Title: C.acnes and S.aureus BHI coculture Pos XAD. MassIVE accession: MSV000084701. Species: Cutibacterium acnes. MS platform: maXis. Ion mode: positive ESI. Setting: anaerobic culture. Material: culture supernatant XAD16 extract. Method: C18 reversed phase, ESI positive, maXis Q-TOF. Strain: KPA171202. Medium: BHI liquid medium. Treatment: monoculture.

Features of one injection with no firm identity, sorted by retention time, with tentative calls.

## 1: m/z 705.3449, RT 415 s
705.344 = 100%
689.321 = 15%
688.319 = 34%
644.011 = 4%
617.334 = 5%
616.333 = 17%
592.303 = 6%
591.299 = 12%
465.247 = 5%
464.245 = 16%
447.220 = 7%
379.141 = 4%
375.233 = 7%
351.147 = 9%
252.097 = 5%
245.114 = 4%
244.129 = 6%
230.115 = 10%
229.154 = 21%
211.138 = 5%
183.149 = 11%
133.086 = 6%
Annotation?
Mass differences fit NH3 to 688.319. Fragments with one fitting formula: 133.086 C6H13O3+. Possible markers: 133.086 (polyethylene glycol unit).

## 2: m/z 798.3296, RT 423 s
798.330 = 100% = precursor
711.299 = 5%
574.213 = 11%
556.202 = 4%
528.204 = 2%
461.189 = 4%
460.187 = 13%
459.184 = 57%
441.176 = 6%
372.153 = 4%
362.132 = 3%
290.145 = 2% = C10H20N5O5+
244.132 = 4% = C15H18NO2+
229.152 = 3% = C9H22N2NaO3+
Best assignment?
Ion C35H49N7NaO13+, likely [M+Na]+ of C35H49N7O13; structure open. Another ion of the same compound would help confirm this. (p = 0.77)

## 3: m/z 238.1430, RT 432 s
238.144 = 12% = precursor
179.124 = 15%
178.122 = 100% = C11H16NO+ (C2H4O2 lost)
148.077 = 8%
136.110 = 19%
109.066 = 11%
What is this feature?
Ion C13H20NO3+, likely [M+H]+ of C13H19NO3; structure open. A better scan would help confirm this. (p = 0.83)

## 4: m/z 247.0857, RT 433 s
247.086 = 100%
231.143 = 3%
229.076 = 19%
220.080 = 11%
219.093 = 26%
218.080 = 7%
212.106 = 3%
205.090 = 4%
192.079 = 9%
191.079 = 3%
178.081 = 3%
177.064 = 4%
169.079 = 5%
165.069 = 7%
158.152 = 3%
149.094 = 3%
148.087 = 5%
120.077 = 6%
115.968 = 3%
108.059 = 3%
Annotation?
Ion C16H11N2O+, likely [M+H]+ of C16H10N2O; structure open.

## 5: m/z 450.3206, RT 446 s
415.305 = 20%
414.300 = 72% = C26H40NO3+ (2 H2O lost)
340.269 = 17%
339.267 = 100% = C24H35O+
321.257 = 42% = C24H33+
252.159 = 18% = C14H22NO3+
227.182 = 22%
215.176 = 23%
213.167 = 25%
203.142 = 21% = C14H19O+
201.164 = 42% = C15H21+
191.138 = 17%
177.125 = 28%
175.148 = 43% = C13H19+
173.129 = 15%
163.145 = 17%
161.133 = 38% = C12H17+
159.114 = 35%
158.080 = 16% = C7H12NO3+
147.118 = 20%
135.119 = 17%
133.099 = 30%
What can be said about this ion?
[M+H]+ of C26H43NO5; best candidate, uncertain: Glycoursodeoxycholic acid, CC(CCC(=O)NCC(=O)O)C1CCC2C3C(O)CC4CC(O)CCC4(C)C3CCC12C. Likely class: Steroids and steroid derivatives. (p = 0.64).
Possible structures for C26H43NO5 [M+H]+ (probability): Glycoursodeoxycholic acid, CC(CCC(=O)NCC(=O)O)C1CCC2C3C(O)CC4CC(O)CCC4(C)C3CCC12C, p=0.64; glycodeoxycholic acid, CC(CCC(=O)NCC(=O)O)C1CCC2C3CCC4CC(O)CCC4(C)C3CC(O)C12C, p=0.03; something else, p=0.33

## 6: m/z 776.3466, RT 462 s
574.246 = 8%
546.261 = 8%
430.296 = 4%
412.187 = 17%
411.187 = 77%
383.196 = 23%
366.165 = 11%
365.180 = 5%
340.141 = 11%
300.153 = 5%
261.124 = 5% = C14H17N2O3+
244.127 = 7%
230.110 = 4%
225.123 = 23% = C11H17N2O3+
204.105 = 9%
203.102 = 100% = C8H15N2O4+
197.127 = 8%
187.071 = 8%
159.075 = 22% = C6H11N2O3+
136.077 = 15%
Annotation?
Ion C35H50N7O13+, likely [M+H]+ of C35H49N7O13; structure open. (p = 0.86)

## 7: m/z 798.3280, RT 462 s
798.331 = 100% = precursor
781.340 = 4%
780.317 = 3% = C35H47N7NaO12+ (H2O lost)
754.332 = 3%
711.304 = 4%
574.215 = 12%
533.222 = 2%
529.205 = 3%
528.209 = 3%
460.185 = 4%
459.181 = 27%
441.173 = 4%
438.195 = 3%
437.193 = 6%
412.197 = 3%
372.156 = 3%
355.114 = 3%
255.060 = 3%
245.109 = 3%
244.129 = 3%
229.157 = 6%
211.145 = 4%
What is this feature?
Ion C35H49N7NaO13+, likely [M+Na]+ of C35H49N7O13; structure open. Another ion of the same compound would help confirm this. (p = 0.83)

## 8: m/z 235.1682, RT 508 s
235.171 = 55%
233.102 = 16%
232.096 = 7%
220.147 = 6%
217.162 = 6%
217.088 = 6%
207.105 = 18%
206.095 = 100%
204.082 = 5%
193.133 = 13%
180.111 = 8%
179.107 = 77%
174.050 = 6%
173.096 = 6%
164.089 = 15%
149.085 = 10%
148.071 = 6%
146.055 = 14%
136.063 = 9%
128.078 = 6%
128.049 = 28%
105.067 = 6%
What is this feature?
Mass differences fit C4H8 to 179.107.
